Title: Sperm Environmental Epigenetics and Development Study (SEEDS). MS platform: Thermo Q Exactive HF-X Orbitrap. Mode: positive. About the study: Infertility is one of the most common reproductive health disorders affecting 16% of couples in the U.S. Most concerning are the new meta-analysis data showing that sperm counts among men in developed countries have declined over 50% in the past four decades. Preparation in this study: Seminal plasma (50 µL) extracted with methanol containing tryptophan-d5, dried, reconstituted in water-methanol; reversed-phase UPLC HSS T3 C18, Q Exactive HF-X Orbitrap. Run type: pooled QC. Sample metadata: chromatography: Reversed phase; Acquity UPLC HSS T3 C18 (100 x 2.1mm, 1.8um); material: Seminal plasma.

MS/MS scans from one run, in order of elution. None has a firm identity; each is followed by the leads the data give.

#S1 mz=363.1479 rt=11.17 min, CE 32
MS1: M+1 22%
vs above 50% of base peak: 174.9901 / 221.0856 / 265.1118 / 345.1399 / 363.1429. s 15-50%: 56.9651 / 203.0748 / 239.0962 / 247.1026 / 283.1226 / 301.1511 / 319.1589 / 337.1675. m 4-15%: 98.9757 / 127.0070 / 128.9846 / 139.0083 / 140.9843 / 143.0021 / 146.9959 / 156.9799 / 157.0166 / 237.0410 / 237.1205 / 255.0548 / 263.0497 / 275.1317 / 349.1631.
Reads as calcium adduct ion (CaC15H30NO4Cl+).

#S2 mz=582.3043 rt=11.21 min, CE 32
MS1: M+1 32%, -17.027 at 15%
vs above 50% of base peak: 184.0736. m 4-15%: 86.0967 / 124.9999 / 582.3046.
Ranked ion formulas (unconfirmed): C26H49NO11P+ (score 0.69, explains 100%); C31H45NNaO8+ (score 0.24, explains 100%). Under C26H49NO11P+: main product ions: 184.0736 C5H15NO4P+, 124.9999 C2H6O4P+. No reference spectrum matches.

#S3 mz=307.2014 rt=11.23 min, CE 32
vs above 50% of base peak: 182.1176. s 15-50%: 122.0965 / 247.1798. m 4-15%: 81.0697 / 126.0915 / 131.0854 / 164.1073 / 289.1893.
Best ion formula, uncertain: C17H27N2O3+. A better scan would help confirm this. The spectrum may be mixed.
Peaks: 81.0697 C6H9+; 122.0965 C8H12N+; 126.0915 C7H12NO+; 131.0854 C10H11+; 164.1073 C10H14NO+; 182.1176 C10H16NO2+; 247.1798 C15H23N2O+

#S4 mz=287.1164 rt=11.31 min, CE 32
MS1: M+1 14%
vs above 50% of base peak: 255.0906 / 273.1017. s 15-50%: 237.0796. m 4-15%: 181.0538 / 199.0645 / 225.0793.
Likely metal adduct ion.

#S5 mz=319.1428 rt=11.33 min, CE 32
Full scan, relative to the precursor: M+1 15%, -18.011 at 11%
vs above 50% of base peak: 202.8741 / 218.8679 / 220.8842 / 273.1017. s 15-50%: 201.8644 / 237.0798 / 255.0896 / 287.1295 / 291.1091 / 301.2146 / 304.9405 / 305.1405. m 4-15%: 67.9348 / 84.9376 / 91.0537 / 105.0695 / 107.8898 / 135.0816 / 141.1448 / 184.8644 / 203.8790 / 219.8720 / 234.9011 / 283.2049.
Mass differences fit C2H6O to 273.1017. By mass alone: 105.0695 C8H9+, 91.0537 C7H7+. Formula: undetermined. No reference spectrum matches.

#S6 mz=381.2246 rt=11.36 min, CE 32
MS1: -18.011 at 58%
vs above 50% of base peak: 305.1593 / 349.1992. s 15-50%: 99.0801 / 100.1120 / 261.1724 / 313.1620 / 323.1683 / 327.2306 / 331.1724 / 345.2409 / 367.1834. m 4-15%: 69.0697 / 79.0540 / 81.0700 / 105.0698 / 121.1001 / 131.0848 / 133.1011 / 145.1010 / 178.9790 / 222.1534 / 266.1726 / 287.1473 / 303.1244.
Mass differences fit CH4O to 349.1992, C5H8 to 313.1620. By mass alone: 145.1010 C11H13+, 133.1011 C10H13+, 105.0698 C8H9+, 100.1120 C6H14N+, 81.0700 C6H9+, 79.0540 C6H7+, 69.0697 C5H9+. Formula: undetermined. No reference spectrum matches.

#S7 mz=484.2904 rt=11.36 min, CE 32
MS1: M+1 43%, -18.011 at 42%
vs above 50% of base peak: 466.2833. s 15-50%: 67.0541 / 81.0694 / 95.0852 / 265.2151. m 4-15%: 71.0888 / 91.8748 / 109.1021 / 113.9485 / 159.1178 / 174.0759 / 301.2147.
By mass alone: 95.0852 C7H11+, 81.0694 C6H9+, 67.0541 C5H7+. Formula: undetermined. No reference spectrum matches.

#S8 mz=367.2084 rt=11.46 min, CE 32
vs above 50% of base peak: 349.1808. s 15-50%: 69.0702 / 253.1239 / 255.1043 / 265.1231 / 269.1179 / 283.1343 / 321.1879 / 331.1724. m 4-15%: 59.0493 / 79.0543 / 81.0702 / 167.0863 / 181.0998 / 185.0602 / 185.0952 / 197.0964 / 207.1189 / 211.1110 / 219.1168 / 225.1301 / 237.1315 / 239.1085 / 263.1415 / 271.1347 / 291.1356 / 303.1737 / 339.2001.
By mass alone: 167.0863 C13H11+, 81.0702 C6H9+, 79.0543 C6H7+, 69.0702 C5H9+, 59.0493 C3H7O+. Formula: undetermined. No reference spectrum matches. The spectrum may be mixed.

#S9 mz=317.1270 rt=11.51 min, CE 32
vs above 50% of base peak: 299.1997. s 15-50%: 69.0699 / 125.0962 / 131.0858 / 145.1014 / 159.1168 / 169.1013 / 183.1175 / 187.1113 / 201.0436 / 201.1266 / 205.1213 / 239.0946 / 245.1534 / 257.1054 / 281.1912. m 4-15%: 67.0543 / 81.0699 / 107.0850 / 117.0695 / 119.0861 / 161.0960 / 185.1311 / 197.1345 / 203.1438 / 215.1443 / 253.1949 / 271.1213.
Mass differences fit C2H4O2 to 257.1054. By mass alone: 169.1013 C13H13+, 159.1168 C12H15+, 145.1014 C11H13+, 131.0858 C10H11+, 125.0962 C8H13O+, 119.0861 C9H11+, 117.0695 C9H9+, 107.0850 C8H11+, 81.0699 C6H9+, 69.0699 C5H9+, 67.0543 C5H7+. Formula: undetermined. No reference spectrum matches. The spectrum may be mixed.

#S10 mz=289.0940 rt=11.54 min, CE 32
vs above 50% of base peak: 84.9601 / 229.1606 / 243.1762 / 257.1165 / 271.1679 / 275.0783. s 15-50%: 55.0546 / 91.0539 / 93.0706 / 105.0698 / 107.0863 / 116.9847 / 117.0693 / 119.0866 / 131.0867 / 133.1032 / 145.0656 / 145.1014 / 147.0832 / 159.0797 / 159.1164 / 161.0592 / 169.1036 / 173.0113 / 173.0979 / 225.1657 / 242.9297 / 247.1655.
By mass alone: 105.0698 C8H9+, 91.0539 C7H7+, 55.0546 C4H7+. Commonly read as 91.0539 (benzyl or tropylium), though other structures fit. Formula: undetermined. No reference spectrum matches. The spectrum may be mixed.

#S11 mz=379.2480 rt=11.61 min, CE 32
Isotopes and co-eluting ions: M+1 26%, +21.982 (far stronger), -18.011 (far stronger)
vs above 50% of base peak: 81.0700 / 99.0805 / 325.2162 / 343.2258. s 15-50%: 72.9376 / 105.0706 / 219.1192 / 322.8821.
Best ion formula, uncertain: C22H35O5+.
Peaks: 81.0700 C6H9+; 99.0805 C6H11O+; 105.0706 C8H9+; 325.2162 C22H29O2+; 343.2258 C22H31O3+

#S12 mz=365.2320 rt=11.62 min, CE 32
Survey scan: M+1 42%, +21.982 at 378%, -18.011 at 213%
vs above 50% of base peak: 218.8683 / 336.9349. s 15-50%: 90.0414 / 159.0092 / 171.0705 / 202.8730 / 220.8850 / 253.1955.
Best ion formula, uncertain: C21H33O5+. This ion alone may not settle the call. Some main peaks are unassigned, so the spectrum may be mixed.

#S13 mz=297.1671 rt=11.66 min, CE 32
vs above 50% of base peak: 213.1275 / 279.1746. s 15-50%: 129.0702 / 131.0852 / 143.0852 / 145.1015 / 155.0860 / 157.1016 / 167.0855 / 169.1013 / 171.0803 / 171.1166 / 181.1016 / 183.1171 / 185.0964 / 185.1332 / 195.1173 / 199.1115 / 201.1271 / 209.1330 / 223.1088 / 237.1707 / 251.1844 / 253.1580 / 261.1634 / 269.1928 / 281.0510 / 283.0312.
Best ion formula, uncertain: C14H26NaO5+. The call may need more than this one scan. The spectrum may be mixed.

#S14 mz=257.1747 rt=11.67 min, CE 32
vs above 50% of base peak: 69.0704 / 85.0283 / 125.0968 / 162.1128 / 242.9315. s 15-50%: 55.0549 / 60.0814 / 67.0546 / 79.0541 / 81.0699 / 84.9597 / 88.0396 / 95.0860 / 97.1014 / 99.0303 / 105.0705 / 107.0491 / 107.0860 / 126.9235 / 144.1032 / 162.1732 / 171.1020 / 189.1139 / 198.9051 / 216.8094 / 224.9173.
By mass alone: 171.1020 C9H15O3+, 125.0968 C8H13O+, 107.0860 C8H11+, 97.1014 C7H13+, 95.0860 C7H11+, 85.0283 C4H5O2+, 81.0699 C6H9+, 79.0541 C6H7+, 69.0704 C5H9+, 67.0546 C5H7+, 60.0814 C3H10N+. Commonly read as 85.0283 (the acylcarnitine marker), though other structures fit. Formula: undetermined. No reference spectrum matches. The spectrum may be mixed.

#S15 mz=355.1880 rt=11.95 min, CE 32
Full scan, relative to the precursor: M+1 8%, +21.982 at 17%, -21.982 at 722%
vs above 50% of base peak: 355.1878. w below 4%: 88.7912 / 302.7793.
Best ion formula, uncertain: C20H28NaO4+. A better scan would help confirm this.

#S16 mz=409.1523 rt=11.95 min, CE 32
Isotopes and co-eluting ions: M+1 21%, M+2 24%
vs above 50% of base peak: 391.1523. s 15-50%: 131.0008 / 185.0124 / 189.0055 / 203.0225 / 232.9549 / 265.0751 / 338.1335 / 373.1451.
Best ion formula, uncertain: C20H26ClN2O5+.

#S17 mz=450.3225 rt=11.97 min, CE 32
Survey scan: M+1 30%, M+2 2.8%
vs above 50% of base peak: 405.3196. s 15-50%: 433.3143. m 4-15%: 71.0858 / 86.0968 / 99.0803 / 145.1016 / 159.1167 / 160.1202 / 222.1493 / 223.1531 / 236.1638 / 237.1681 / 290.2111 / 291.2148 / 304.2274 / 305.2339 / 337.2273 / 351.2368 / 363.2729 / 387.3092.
The ion is C26H44NO5+. A better scan would help confirm this. Some main peaks are unassigned, so the spectrum may be mixed.

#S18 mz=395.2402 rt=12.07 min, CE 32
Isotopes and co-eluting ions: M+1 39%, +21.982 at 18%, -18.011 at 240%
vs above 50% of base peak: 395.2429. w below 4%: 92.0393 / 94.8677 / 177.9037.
Best ion formula, uncertain: C20H36NaO6+. This ion alone may not settle the call.

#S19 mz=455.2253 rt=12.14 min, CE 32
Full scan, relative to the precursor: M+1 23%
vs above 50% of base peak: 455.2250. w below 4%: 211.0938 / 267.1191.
Best ion formula, uncertain: C21H36NaO9+. A better scan would help confirm this.
Peaks: 211.0938 C9H16NaO4+; 455.2250 C21H36NaO9+ precursor
